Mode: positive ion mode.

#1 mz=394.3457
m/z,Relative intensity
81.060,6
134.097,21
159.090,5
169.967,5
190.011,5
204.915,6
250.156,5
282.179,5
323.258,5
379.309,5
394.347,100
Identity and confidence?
[M+H]+ of C28H43N; a weak lead is DODPA, CC(C)(C)CC(C)(C)c1ccc(Nc2ccc(C(C)(C)CC(C)(C)C)cc2)cc1 or something close to it. Elutes at 533 s.

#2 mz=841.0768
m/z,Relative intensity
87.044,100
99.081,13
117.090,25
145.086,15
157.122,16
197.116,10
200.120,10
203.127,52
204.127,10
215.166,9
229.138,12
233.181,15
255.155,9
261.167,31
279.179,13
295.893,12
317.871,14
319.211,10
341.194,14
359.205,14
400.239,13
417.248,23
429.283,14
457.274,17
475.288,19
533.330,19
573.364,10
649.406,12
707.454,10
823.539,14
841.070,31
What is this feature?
Low-mass fragments fit 99.081 C6H11O+, 87.044 C4H7O2+. Formula: undetermined. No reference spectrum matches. Elutes at 535 s.

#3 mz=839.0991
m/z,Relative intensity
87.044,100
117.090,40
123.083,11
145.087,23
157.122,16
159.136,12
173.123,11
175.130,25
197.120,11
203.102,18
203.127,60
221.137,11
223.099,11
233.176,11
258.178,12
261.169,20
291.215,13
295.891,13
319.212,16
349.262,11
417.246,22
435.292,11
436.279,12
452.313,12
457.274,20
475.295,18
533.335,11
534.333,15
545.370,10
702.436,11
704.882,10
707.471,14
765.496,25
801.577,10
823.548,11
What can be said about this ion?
Low-mass fragments fit 145.087 C7H13O3+, 87.044 C4H7O2+. Formula: undetermined. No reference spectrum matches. Elutes at 536 s.

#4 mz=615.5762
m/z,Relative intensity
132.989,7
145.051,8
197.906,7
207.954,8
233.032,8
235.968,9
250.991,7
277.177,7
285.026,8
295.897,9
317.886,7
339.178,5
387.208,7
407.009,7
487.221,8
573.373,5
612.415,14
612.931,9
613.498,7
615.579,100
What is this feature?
Composition C38H76N2NaO2+; not identified further. This ion alone may not settle the call. Elutes at 538 s.

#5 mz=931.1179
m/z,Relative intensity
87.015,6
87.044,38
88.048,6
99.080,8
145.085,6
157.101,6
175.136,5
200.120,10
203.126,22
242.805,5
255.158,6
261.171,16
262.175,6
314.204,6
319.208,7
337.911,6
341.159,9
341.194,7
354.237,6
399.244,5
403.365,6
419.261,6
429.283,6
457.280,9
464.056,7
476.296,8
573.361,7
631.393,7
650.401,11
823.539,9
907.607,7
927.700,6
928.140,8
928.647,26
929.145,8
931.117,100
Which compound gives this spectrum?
Low-mass fragments fit 157.101 C12H13+, 87.044 C4H7O2+. Formula: undetermined. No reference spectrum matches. Elutes at 558 s.

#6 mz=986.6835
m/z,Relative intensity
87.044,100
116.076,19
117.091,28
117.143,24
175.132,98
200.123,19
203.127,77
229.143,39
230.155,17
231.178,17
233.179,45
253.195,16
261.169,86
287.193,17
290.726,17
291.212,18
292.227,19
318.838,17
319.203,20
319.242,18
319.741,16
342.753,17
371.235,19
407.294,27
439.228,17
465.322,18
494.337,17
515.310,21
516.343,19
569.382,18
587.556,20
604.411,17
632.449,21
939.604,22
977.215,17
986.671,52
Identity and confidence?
Low-mass fragments fit 117.091 C6H13O2+, 87.044 C4H7O2+. Formula: undetermined. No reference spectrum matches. Elutes at 575 s.

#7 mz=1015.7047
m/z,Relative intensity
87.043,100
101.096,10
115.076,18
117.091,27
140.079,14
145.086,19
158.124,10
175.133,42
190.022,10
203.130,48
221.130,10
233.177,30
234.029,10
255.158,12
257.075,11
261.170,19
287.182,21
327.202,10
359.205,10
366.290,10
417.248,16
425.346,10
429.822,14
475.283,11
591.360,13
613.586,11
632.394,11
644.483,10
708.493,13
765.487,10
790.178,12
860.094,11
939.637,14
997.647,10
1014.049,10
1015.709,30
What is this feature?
Low-mass fragments fit 145.086 C7H13O3+, 115.076 C6H11O2+. Formula: undetermined. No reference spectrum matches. Elutes at 586 s.

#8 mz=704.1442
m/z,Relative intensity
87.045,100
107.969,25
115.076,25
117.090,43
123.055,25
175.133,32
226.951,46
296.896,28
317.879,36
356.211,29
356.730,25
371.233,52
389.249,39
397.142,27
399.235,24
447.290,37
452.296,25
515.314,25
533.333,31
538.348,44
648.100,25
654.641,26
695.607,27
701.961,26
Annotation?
Low-mass fragments fit 115.076 C6H11O2+, 87.045 C4H7O2+. Formula: undetermined. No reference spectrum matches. Elutes at 595 s.

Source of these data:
Organism: Homo sapiens
Acquired on: maXis
Method: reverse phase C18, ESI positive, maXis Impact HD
Time: clinic visit
Side: Left
Treatment: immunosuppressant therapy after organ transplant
Clinical group: transplant recipients, chronic illness
Material: axilla skin swab
Extract: methanol 100%
Project: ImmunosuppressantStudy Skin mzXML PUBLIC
